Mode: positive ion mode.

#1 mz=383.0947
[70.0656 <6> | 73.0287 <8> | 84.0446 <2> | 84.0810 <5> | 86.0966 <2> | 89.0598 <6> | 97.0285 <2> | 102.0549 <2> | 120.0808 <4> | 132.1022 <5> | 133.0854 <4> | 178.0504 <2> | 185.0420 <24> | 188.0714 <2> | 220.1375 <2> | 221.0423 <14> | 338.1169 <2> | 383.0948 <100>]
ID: Mass differences fit C6H10O5 to 221.0423. Low-mass fragments fit 132.1022 C6H14NO2+, 120.0808 C8H10N+, 102.0549 C4H8NO2+, 97.0285 C5H5O2+, 89.0598 C4H9O2+, 86.0966 C5H12N+, 84.0810 C5H10N+, 84.0446 C4H6NO+, 73.0287 C3H5O2+, 70.0656 C4H8N+. Commonly read as 120.0808 (phenylalanine immonium), 89.0598 (polyethylene glycol unit), 84.0810 (lysine or pipecolate immonium), though other structures fit. RT = 59 s

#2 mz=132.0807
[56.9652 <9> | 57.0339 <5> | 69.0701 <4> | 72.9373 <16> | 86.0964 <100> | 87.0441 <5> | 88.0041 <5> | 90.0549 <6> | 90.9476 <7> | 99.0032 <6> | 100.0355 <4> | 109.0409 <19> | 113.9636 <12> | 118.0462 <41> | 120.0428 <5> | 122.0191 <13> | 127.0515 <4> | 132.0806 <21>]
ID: Ion formula probably C9H10N+. This scan alone may not settle the call. Some main peaks are unassigned, so the spectrum may be mixed. RT = 57 s

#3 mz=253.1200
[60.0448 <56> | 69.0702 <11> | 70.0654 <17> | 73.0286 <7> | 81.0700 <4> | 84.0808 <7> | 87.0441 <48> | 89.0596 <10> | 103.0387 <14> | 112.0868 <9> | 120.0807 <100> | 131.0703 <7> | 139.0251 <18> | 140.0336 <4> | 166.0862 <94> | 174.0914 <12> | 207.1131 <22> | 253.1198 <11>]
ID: Low-mass fragments fit 131.0703 C6H11O3+, 120.0807 C8H10N+, 112.0868 C5H10N3+, 103.0387 C4H7O3+, 89.0596 C4H9O2+, 87.0441 C4H7O2+, 84.0808 C5H10N+, 73.0286 C3H5O2+, 70.0654 C4H8N+, 69.0702 C5H9+, 60.0448 C2H6NO+. Commonly read as 120.0807 (phenylalanine immonium), 70.0654 (proline immonium), though other structures fit. RT = 48 s

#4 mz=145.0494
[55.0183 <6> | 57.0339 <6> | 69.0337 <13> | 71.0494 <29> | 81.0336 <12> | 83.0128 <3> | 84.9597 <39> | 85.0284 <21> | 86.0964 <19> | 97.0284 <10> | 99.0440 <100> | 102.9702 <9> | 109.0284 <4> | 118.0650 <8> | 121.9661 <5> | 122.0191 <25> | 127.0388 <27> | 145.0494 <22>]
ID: Mass differences fit H2O to 127.0388, CH2O2 to 99.0440, C2H4O2 to 85.0284, C2H2O3 to 71.0494. Low-mass fragments fit 127.0388 C6H7O3+, 99.0440 C5H7O2+, 97.0284 C5H5O2+, 85.0284 C4H5O2+, 81.0336 C5H5O+, 71.0494 C4H7O+, 69.0337 C4H5O+, 57.0339 C3H5O+, 55.0183 C3H3O+. RT = 47 s

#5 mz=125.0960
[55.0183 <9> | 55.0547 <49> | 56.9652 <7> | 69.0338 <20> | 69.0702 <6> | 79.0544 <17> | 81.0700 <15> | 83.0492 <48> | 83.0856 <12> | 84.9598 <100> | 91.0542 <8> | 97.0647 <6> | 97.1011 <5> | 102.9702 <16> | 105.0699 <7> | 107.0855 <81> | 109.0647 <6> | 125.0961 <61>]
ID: Ion formula probably C8H13O+. May be an in-source fragment. (p = 0.89). RT = 56 s.
Peak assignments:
55.0183 C3H3O+ (C5H10 lost)
55.0547 C4H7+ (C4H6O lost)
69.0338 C4H5O+ (C4H8 lost)
69.0702 C5H9+ (C3H4O lost)
79.0544 C6H7+ (C2H6O lost)
81.0700 C6H9+ (C2H4O lost)
83.0492 C5H7O+ (C3H6 lost)
83.0856 C6H11+ (C2H2O lost)
91.0542 C7H7+ (CH6O lost)
97.0647 C6H9O+ (C2H4 lost)
97.1011 C7H13+ (CO lost)
107.0855 C8H11+ (H2O lost)
109.0647 C7H9O+ (CH4 lost)
125.0961 C8H13O+ precursor

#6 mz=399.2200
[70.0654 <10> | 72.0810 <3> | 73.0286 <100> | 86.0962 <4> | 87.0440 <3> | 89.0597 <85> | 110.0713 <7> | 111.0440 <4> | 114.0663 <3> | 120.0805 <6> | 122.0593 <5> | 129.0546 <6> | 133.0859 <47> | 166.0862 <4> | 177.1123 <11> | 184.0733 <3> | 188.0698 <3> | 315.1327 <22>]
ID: Likely formula C17H34O10 ([M+H]+, ion C17H35O10+). (p = 0.90). RT = 49 s.
Candidates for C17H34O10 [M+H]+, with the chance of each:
O=COCCOCCOCCOCCOCCOCCOCCOCCO (in silico) 17%
O=C(O)CCOCCOCCOCCOCCOCCOCCOCCO 15%
not listed 68%
Peak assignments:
73.0286 C3H5O2+
89.0597 C4H9O2+
129.0546 C6H9O3+
133.0859 C6H13O3+
177.1123 C8H17O4+

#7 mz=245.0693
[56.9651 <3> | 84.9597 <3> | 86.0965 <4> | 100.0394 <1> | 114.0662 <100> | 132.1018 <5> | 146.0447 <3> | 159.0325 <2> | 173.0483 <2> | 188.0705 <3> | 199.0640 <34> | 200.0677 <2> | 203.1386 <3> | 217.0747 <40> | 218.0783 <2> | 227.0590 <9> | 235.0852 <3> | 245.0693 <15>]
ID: Mass differences fit CO to 217.0747, CH2O2 to 199.0640. Low-mass fragments fit 114.0662 C4H8N3O+. RT = 58 s

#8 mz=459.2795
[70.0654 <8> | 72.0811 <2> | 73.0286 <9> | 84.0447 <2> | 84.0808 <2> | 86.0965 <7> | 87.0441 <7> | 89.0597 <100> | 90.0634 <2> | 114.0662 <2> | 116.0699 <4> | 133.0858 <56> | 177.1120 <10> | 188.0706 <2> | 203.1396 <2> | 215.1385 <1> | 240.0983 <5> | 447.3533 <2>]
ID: Tentatively decaethylene glycol, OCCOCCOCCOCCOCCOCCOCCOCCOCCOCCO (C20H42O11, [M+H]+). (p = 0.65). RT = 48 s.
Candidates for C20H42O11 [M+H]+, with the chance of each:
decaethylene glycol, OCCOCCOCCOCCOCCOCCOCCOCCOCCOCCO 65%
not listed 35%
Peak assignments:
73.0286 C3H5O2+
87.0441 C4H7O2+
89.0597 C4H9O2+
133.0858 C6H13O3+
177.1120 C8H17O4+

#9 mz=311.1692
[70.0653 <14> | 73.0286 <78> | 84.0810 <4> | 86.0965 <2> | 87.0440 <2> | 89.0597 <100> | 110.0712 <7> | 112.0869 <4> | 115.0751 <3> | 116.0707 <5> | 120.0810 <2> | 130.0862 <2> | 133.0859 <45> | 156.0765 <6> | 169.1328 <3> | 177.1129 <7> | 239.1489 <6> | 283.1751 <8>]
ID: Low-mass fragments fit 156.0765 C6H10N3O2+, 133.0859 C6H13O3+, 110.0712 C5H8N3+, 89.0597 C4H9O2+, 73.0286 C3H5O2+, 70.0653 C4H8N+. Commonly read as 133.0859 (polyethylene glycol unit), 89.0597 (polyethylene glycol unit), though other structures fit. RT = 46 s

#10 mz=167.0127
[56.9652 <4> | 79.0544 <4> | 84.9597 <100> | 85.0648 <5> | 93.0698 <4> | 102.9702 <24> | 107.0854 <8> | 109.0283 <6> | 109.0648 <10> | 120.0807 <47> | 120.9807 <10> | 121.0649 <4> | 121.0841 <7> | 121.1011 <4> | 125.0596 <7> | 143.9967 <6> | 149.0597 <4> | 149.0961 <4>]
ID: Probably not a sample metabolite as such: calcium adduct ion, CaC5H7N2O2+. This scan alone may not settle the call. (p = 0.84). RT = 48 s

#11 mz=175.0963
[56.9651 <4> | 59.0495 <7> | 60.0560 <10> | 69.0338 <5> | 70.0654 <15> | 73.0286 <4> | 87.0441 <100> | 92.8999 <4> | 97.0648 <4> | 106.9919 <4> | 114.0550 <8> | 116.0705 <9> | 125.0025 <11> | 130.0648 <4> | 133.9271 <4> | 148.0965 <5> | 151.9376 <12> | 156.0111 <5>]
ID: Low-mass fragments fit 116.0705 C5H10NO2+, 114.0550 C5H8NO2+, 87.0441 C4H7O2+, 70.0654 C4H8N+, 69.0338 C4H5O+, 59.0495 C3H7O+. RT = 47 s

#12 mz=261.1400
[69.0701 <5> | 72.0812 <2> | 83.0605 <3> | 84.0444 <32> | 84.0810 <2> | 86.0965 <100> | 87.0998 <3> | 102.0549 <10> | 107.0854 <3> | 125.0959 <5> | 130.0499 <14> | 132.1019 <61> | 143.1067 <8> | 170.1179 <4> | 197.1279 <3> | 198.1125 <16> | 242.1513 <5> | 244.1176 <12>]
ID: Low-mass fragments fit 84.0444 C4H6NO+. Commonly read as 84.0444 (glutamate or glutamine fragment), though other structures fit. RT = 50 s

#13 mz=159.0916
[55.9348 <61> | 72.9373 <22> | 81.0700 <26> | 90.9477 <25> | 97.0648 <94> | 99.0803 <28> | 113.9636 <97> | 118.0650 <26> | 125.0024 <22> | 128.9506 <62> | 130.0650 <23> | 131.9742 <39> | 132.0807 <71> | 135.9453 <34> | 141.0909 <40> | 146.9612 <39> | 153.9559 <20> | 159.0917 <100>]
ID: The ion is C10H11N2+. This scan alone may not settle the call. Some main peaks are unassigned, so the spectrum may be mixed. RT = 56 s

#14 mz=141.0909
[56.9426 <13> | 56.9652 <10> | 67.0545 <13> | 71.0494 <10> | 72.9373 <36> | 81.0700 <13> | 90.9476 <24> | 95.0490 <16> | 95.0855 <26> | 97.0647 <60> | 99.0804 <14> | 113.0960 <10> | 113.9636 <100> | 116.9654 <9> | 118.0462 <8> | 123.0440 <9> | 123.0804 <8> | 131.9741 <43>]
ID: The ion is C8H13O2+. Some main peaks are unassigned, so the spectrum may be mixed. RT = 46 s

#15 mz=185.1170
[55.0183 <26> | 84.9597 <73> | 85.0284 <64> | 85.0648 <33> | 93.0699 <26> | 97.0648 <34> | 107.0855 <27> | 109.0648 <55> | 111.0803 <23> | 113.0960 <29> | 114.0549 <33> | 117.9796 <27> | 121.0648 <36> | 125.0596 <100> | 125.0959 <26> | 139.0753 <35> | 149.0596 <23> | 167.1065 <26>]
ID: Mass differences fit H2O to 167.1065, C2H6O to 139.0753, C2H4O2 to 125.0959. Low-mass fragments fit 125.0959 C8H13O+, 125.0596 C7H9O2+, 114.0549 C5H8NO2+, 113.0960 C7H13O+, 111.0803 C7H11O+, 109.0648 C7H9O+, 107.0855 C8H11+, 97.0648 C6H9O+, 93.0699 C7H9+, 85.0648 C5H9O+, 85.0284 C4H5O2+, 55.0183 C3H3O+. RT = 45 s

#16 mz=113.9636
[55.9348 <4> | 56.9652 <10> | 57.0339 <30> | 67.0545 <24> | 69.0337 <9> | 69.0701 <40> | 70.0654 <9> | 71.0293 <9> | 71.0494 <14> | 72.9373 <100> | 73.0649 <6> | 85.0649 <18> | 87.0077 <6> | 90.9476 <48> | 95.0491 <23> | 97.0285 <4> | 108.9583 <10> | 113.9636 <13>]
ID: Probably not a sample metabolite as such: iron adduct ion, FeC2H4NO+. (p = 0.97). RT = 50 s

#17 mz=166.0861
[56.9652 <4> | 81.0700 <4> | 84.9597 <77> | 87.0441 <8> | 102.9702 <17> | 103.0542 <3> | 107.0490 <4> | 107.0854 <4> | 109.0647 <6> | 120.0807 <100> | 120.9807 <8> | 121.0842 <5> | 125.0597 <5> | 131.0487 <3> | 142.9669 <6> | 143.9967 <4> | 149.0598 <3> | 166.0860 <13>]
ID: Likely Phenylalanine, NC(Cc1ccccc1)C(=O)O (C9H11NO2, [M+H]+). (p = 0.81). RT = 48 s.
Candidates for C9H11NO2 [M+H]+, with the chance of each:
Phenylalanine, NC(Cc1ccccc1)C(=O)O 81%
not listed 19%
Peak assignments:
87.0441 C4H7O2+ (C5H5N lost)
109.0647 C7H9O+ (C2H3NO lost)
120.0807 C8H10N+ phenylalanine immonium
125.0597 C7H9O2+ (C2H3N lost)
166.0860 C9H12NO2+ precursor

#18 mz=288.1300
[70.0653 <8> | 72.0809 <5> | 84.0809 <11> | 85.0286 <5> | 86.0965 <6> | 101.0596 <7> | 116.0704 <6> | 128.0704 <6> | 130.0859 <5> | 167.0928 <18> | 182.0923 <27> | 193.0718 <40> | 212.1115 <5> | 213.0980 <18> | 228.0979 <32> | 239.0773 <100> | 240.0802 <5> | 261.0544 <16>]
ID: Mass differences fit C2H5NO2 to 213.0980. Low-mass fragments fit 167.0928 C7H11N4O+, 130.0859 C6H12NO2+, 128.0704 C6H10NO2+, 116.0704 C5H10NO2+, 101.0596 C5H9O2+, 86.0965 C5H12N+, 85.0286 C4H5O2+, 84.0809 C5H10N+, 72.0809 C4H10N+, 70.0653 C4H8N+. RT = 48 s

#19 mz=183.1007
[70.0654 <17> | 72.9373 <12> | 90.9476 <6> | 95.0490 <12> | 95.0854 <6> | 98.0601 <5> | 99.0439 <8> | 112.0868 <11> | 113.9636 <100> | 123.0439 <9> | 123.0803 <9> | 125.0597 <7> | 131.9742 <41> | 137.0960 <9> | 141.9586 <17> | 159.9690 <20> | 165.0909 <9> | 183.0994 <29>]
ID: Low-mass fragments fit 137.0960 C9H13O+, 125.0597 C7H9O2+, 123.0803 C8H11O+, 123.0439 C7H7O2+, 112.0868 C5H10N3+, 99.0439 C5H7O2+, 95.0854 C7H11+, 95.0490 C6H7O+. RT = 46 s

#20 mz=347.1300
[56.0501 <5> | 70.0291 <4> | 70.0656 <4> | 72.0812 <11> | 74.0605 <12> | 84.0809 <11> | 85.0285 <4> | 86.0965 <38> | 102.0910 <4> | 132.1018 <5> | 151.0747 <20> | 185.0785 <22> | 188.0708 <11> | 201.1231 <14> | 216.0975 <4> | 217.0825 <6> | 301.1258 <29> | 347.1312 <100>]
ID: Mass differences fit CH2O2 to 301.1258, C6H10O5 to 185.0785. Low-mass fragments fit 132.1018 C6H14NO2+, 102.0910 C5H12NO+, 86.0965 C5H12N+, 85.0285 C4H5O2+, 84.0809 C5H10N+, 74.0605 C3H8NO+, 72.0812 C4H10N+, 70.0656 C4H8N+, 70.0291 C3H4NO+, 56.0501 C3H6N+. Commonly read as 86.0965 (leucine or isoleucine immonium), 84.0809 (lysine or pipecolate immonium), though other structures fit. RT = 52 s

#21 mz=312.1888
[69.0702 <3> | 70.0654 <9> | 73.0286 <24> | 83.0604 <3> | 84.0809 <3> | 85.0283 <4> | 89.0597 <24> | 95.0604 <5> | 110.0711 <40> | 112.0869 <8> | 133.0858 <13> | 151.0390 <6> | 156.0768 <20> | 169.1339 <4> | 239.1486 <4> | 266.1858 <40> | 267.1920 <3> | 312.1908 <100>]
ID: Likely formula C15H25N3O4 ([M+H]+, ion C15H26N3O4+). (p = 0.76). RT = 58 s.
Peak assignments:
69.0702 C5H9+
70.0654 C4H8N+
73.0286 C3H5O2+
83.0604 C4H7N2+
84.0809 C5H10N+
85.0283 C4H5O2+
95.0604 C5H7N2+
110.0711 C5H8N3+
112.0869 C5H10N3+
151.0390 C8H7O3+
156.0768 C6H10N3O2+
169.1339 C9H17N2O+
266.1858 C14H24N3O2+ (CH2O2 lost)
312.1908 C15H26N3O4+ precursor

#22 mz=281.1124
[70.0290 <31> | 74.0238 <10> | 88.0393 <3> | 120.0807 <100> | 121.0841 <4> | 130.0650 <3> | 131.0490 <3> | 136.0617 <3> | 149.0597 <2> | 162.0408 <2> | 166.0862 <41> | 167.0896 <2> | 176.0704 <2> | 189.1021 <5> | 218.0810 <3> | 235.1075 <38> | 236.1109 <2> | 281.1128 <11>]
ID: Tentatively beta-aspartyl-phenylalanine, NC(CC(=O)NC(Cc1ccccc1)C(=O)O)C(=O)O (C13H16N2O5, [M+H]+). (p = 0.62). RT = 58 s.
Candidates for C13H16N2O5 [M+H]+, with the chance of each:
beta-aspartyl-phenylalanine, NC(CC(=O)NC(Cc1ccccc1)C(=O)O)C(=O)O 62%
Asp-Phe, NC(CC(=O)O)C(=O)NC(Cc1ccccc1)C(=O)O 5%
not listed 33%
Peak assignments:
70.0290 C3H4NO+
74.0238 C2H4NO2+
120.0807 C8H10N+
166.0862 C9H12NO2+
189.1021 C11H13N2O+ (C2H4O4 lost)
235.1075 C12H15N2O3+ (CH2O2 lost)
281.1128 C13H17N2O5+ precursor

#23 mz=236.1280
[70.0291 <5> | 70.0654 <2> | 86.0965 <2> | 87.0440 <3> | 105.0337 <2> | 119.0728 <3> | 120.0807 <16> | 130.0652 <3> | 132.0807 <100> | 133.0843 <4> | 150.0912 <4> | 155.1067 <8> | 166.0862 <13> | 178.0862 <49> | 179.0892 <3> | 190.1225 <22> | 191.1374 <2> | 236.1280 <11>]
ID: Likely 2-(3-oxobutylamino)-3-phenylpropanoic acid, CC(=O)CCNC(Cc1ccccc1)C(=O)O (C13H17NO3, [M+H]+). Class: Carboxylic acids and derivatives. (p = 0.71). RT = 59 s.
Candidates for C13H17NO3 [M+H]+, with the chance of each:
2-(3-oxobutylamino)-3-phenylpropanoic acid, CC(=O)CCNC(Cc1ccccc1)C(=O)O 71%
2-amino-3-[4-(3-oxobutyl)phenyl]propanoic acid, CC(=O)CCc1ccc(CC(N)C(=O)O)cc1 4%
not listed 25%
Peak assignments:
70.0291 C3H4NO+
120.0807 C8H10N+ phenylalanine immonium
132.0807 C9H10N+
155.1067 C9H15O2+ (C4H3NO lost)
166.0862 C9H12NO2+ from *NC(Cc1ccccc1)C(=O)O
178.0862 C10H12NO2+ from *CNC(Cc1ccccc1)C(=O)O
190.1225 C12H16NO+ (CH2O2 lost)
236.1280 C13H18NO3+ precursor

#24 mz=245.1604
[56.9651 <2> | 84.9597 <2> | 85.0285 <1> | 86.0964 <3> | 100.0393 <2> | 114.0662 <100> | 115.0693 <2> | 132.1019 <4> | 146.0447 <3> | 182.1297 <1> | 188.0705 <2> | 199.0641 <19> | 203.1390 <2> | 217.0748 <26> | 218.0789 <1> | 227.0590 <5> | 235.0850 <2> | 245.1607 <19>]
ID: Ion formula probably C10H21N4O3+. The call may need more than this one scan. (p = 0.59). RT = 59 s.
Peak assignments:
114.0662 C4H8N3O+
132.1019 C6H14NO2+
245.1607 C10H21N4O3+ precursor

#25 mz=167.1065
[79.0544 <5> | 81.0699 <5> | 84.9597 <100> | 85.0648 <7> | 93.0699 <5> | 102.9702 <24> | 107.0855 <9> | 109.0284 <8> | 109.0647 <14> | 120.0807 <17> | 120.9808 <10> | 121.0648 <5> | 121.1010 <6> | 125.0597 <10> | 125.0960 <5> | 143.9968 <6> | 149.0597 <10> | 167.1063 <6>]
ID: Low-mass fragments fit 125.0597 C7H9O2+, 121.1010 C9H13+, 121.0648 C8H9O+, 120.0807 C8H10N+, 109.0647 C7H9O+, 109.0284 C6H5O2+, 107.0855 C8H11+, 93.0699 C7H9+, 85.0648 C5H9O+, 81.0699 C6H9+. Commonly read as 120.0807 (phenylalanine immonium), though other structures fit. RT = 55 s

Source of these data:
Source given for the study: environmental samples
Mass spectrometer: Q Exactive
Preparation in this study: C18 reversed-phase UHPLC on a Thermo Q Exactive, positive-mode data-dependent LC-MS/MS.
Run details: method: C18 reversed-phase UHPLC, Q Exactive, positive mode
Project: EMP 500 Metabolomics
Repository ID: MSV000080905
